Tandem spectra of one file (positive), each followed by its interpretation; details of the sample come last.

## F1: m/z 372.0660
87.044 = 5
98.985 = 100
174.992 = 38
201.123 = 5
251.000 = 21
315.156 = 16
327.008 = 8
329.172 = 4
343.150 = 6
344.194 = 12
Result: Formula candidates: C15H19NO6PS+, score 0.17. It comes off at 3.7 min.

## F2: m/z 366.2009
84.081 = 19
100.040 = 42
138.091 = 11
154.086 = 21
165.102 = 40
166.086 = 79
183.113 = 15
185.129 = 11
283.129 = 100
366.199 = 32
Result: Ion formula probably C18H28N3O5+. This ion alone may not settle the call. It comes off at 3.6 min.

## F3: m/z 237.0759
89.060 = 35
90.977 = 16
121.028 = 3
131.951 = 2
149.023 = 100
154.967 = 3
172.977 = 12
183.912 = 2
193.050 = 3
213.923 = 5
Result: Assigned ions: 149.023 C8H5O3+, 89.060 C4H9O2+. Ion formula probably C12H13O5+. It comes off at 3.9 min.
Chance of each structure: 2-[2-(2-hydroxyethoxy)ethoxycarbonyl]benzoic acid, O=C(O)c1ccccc1C(=O)OCCOCCO as [M+H-H2O]+ (0.30) | O=C1OCCOCCOC(=O)c2ccccc21 as [M+H]+ (0.06) | bis(2-hydroxyethyl) benzene-1,2-dicarboxylate, O=C(OCCO)c1ccccc1C(=O)OCCO as [M+H-H2O]+ (0.05) | O=C1OCCOCCOC(=O)c2ccc1cc2 as [M+H]+ (0.04) | 2-(2-ethenoxyethoxycarbonyl)benzoic acid, C=COCCOC(=O)c1ccccc1C(=O)O as [M+H]+ (0.04) | not listed (0.51)

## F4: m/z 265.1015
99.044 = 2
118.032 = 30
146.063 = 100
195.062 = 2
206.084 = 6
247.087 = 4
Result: Formula candidates: C13H17N2O2S+, score 0.64. The first would be C13H16N2O2S as [M+H]+. It comes off at 3.7 min.

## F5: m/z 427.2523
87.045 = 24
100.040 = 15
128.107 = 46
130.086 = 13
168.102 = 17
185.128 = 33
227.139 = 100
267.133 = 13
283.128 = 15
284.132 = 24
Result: Ion formula probably C20H35N4O6+. It comes off at 3.5 min.

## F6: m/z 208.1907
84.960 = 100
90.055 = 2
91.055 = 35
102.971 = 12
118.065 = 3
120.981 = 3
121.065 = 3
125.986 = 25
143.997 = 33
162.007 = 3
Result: Ion formula probably C10H26NO3+. The call may need more than this one scan. Some main peaks are unassigned, so the spectrum may be mixed. It comes off at 3.8 min.

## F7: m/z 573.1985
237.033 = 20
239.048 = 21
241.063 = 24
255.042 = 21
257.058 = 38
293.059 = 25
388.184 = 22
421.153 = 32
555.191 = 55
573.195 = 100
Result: Formula candidates: C30H29N4O8+, score 0.18; C35H29N2O6+, score 0.12. Neutral losses: H2O to 555.191. It comes off at 4.3 min.

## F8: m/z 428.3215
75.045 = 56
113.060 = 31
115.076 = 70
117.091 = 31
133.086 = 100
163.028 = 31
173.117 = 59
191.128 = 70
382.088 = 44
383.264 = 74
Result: Neutral losses: C2H7N to 383.264. Fragments with one fitting formula: 75.045 C3H7O2+. It comes off at 3.9 min.

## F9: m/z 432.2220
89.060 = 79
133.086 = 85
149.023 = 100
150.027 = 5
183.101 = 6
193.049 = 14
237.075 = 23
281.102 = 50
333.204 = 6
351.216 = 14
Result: Peaks explained: 149.023 C8H5O3+, 133.086 C6H13O3+. Ion formula probably C20H34NO9+. It comes off at 4.0 min.
Chance of each structure for C20H30O9 [M+NH4]+: CCOCCOCCOC(=O)c1ccccc1C(=O)OCCOCCOCCO (in silico) (0.12) | CCC(CO)(CO)COC(=O)c1ccccc1C(=O)OCCOCCOCCO (0.10) | not listed (0.78)

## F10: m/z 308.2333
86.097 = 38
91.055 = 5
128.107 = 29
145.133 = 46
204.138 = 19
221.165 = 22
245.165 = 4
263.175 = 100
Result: Ion formula probably C17H30N3O2+. It comes off at 4.0 min.

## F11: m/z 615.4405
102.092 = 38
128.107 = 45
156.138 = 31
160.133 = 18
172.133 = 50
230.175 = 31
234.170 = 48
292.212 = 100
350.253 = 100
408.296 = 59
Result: No confident match or formula. It comes off at 3.9 min.

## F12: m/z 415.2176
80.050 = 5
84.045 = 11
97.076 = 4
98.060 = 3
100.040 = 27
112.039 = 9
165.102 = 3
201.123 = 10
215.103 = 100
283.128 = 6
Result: Likely formula C18H30N4O7 ([M+H]+, ion C18H31N4O7+). It comes off at 4.2 min.

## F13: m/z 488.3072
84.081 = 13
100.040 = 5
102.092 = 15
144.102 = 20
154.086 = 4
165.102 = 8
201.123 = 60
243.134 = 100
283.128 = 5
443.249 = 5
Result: Likely formula C22H41N5O7 ([M+H]+, ion C22H42N5O7+). It comes off at 3.6 min.
Chance of each structure for C22H41N5O7 [M+H]+: CC(=O)N(O)CCCCCNC(=O)CCC(=O)N(O)CCCCCNC(=O)CCC(=O)N(C)C (in silico) (0.06) | CCNC(=O)CCC(=O)NCCCCCN(O)C(=O)CCC(=O)NCCCCCN(O)C(C)=O (in silico) (0.05) | not listed (0.89)

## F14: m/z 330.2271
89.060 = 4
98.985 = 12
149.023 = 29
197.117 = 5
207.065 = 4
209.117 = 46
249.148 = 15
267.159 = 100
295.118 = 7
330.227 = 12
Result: [M+NH4]+ of C17H28O5, probably Arteether, CCOC1OC2OC3(C)CCC4C(C)CCC(C1C)C24OO3. It comes off at 4.1 min.
Chance of each structure for C17H28O5 [M+NH4]+: Arteether, CCOC1OC2OC3(C)CCC4C(C)CCC(C1C)C24OO3 (0.84) | not listed (0.16)

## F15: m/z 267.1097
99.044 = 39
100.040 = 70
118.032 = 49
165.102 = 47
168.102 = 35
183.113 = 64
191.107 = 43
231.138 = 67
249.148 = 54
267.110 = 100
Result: Ion formula probably C14H16N2NaO2+. This scan alone may not settle the call. It comes off at 3.6 min.

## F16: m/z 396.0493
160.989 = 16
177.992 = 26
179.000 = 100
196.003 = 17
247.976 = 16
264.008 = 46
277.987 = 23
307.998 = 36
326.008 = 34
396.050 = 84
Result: Probably not a sample metabolite as such: iron adduct ion, FeC17H19NO5Na+. It comes off at 3.9 min.

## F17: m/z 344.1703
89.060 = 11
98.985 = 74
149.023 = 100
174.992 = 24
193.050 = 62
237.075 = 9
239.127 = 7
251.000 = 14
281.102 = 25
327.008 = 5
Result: Ion formula probably C16H26NO7+. Some main peaks are unassigned, so the spectrum may be mixed. It comes off at 3.7 min.

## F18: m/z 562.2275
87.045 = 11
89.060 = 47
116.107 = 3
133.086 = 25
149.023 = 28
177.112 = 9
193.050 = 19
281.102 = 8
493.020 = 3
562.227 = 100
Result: Fragments with one fitting formula: 89.060 C4H9O2+, 87.045 C4H7O2+. Possible markers: 89.060 (polyethylene glycol unit). It comes off at 4.0 min.

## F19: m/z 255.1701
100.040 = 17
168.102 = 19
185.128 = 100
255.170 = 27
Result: Ion formula probably C13H23N2O3+. This scan alone may not settle the call. It comes off at 3.7 min.

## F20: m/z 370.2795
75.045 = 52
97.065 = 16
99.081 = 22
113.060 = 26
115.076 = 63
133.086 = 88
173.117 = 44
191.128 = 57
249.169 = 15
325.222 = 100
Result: Main product ions: 325.222 C15H33O7+, 191.128 C9H19O4+, 173.117 C9H17O3+, 133.086 C6H13O3+, 115.076 C6H11O2+, 75.045 C3H7O2+. Likely formula C17H36O7 ([M+NH4]+, ion C17H40NO7+). It comes off at 3.5 min.

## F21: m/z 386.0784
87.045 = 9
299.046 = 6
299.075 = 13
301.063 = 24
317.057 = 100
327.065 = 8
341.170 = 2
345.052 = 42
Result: Formula candidates: C16H15F3N3O3S+, score 0.80; C18H16N3O5S+, score 0.09. The first would be C16H14F3N3O3S as [M+H]+. Fragments with one fitting formula: 87.045 C4H7O2+. It comes off at 3.6 min.

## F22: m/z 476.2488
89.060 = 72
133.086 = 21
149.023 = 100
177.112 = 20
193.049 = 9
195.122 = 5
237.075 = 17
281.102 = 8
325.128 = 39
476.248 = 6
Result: Fragments: 149.023 C8H5O3+, 89.060 C4H9O2+. Likely formula C22H34O10 ([M+NH4]+, ion C22H38NO10+). It comes off at 4.1 min.
Chance of each structure for C22H34O10 [M+NH4]+: CCOCCOCCOCCOC(=O)c1ccccc1C(=O)OCCOCCOCCO (in silico) (0.07) | CCOCCOCCOC(=O)c1ccccc1C(=O)OCCOCCOCCOCCO (in silico) (0.05) | not listed (0.88)

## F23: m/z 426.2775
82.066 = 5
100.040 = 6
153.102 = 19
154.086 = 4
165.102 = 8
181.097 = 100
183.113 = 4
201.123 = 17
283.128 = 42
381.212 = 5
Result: Ion formula probably C20H36N5O5+. It comes off at 3.7 min.

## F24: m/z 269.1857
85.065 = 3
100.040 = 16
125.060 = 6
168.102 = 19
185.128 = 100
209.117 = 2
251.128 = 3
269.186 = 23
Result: Ion formula probably C14H25N2O3+. This scan alone may not settle the call. It comes off at 4.2 min.

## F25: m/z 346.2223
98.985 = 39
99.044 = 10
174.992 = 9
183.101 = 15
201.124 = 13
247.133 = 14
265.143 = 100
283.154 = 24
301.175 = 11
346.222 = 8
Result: Ion formula probably C17H32NO6+. The call may need more than this one scan. It comes off at 3.8 min.

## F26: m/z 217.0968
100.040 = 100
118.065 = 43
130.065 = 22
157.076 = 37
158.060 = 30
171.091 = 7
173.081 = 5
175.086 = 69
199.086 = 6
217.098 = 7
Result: Main product ions: 175.086 C10H11N2O+, 118.065 C8H8N+, 100.040 C4H6NO2+. [M+H]+ of C12H12N2O2, probably N-Acetyl-beta-oxotryptamine, CC(=O)NCC(=O)c1c[nH]c2ccccc12. It comes off at 3.8 min.
Chance of each structure for C12H12N2O2 [M+H]+: N-Acetyl-beta-oxotryptamine, CC(=O)NCC(=O)c1c[nH]c2ccccc12 (0.70) | N-[(1S)-1-(1H-indol-3-yl)-2-oxoethyl]acetamide, CC(=O)NC(C=O)c1c[nH]c2ccccc12 (0.04) | not listed (0.26)

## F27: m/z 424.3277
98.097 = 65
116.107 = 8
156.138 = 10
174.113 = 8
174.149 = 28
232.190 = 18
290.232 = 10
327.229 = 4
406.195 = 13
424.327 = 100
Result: Formula candidates: C21H46NO7+, score 0.22. Fragments with one fitting formula: 98.097 C6H12N+. It comes off at 3.6 min.

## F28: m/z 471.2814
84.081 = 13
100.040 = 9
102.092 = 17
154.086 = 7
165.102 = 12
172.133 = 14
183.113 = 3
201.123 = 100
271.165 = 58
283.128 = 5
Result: Ion formula probably C22H39N4O7+. It comes off at 4.2 min.

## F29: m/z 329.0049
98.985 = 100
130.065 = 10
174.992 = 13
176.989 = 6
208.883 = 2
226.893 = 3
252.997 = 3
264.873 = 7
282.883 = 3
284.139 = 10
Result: Likely formula C10H14N2O4S2 ([M+K]+, ion C10H14KN2O4S2+). Likely class: Benzene and substituted derivatives. This scan alone may not settle the call. It comes off at 4.0 min.

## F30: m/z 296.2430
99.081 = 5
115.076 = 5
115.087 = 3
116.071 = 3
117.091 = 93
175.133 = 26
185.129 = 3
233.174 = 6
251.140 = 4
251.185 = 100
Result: [M+NH4]+ of C14H30O5; best candidate, uncertain: CCOCC(C)OCC(C)OCC(C)OCC(C)O. Likely class: Organooxygen compounds. This scan alone may not settle the call. It comes off at 3.7 min.
Chance of each structure for C14H30O5 [M+NH4]+: CCOCC(C)OCC(C)OCC(C)OCC(C)O (0.56) | 2-[2-[2-(2-ethoxypropoxy)propoxy]propoxy]propan-1-ol, CCOC(C)COC(C)COC(C)COC(C)CO (0.05) | not listed (0.39)

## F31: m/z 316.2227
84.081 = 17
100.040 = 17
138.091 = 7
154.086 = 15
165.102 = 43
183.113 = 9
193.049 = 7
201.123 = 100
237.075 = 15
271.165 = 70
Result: Formula candidates: C15H30N3O4+, score 0.19. Neutral losses: C2H7N to 271.165. Fragments with one fitting formula: 84.081 C5H10N+. Possible markers: 84.081 (lysine or pipecolate immonium). It comes off at 3.9 min.

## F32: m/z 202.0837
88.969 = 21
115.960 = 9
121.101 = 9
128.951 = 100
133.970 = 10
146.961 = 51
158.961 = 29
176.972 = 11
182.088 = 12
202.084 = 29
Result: Reads as inorganic or metal-containing ion. It comes off at 3.5 min.

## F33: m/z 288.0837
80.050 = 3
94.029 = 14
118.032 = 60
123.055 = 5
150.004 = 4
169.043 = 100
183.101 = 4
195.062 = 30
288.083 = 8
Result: The ion is C13H15NNaO5+. This ion alone may not settle the call. Some main peaks are unassigned, so the spectrum may be mixed. It comes off at 4.0 min.

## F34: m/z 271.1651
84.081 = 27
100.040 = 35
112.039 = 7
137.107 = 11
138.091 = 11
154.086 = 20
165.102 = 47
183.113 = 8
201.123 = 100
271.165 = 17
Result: Assigned ions: 201.123 C9H17N2O3+, 165.102 C9H13N2O+. Likely formula C13H22N2O4 ([M+H]+, ion C13H23N2O4+). It comes off at 3.9 min.

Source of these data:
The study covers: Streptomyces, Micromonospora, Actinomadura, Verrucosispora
MS platform: Q Exactive
Preparation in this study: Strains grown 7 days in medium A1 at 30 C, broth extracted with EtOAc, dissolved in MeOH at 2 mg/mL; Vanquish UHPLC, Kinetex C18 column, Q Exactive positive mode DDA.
Strain: PTE-009
Time: 7 days
Medium: medium A1
Extract: ethyl acetate
Material: bacterial culture crude extract
Method: Q Exactive, C18, positive mode
Study: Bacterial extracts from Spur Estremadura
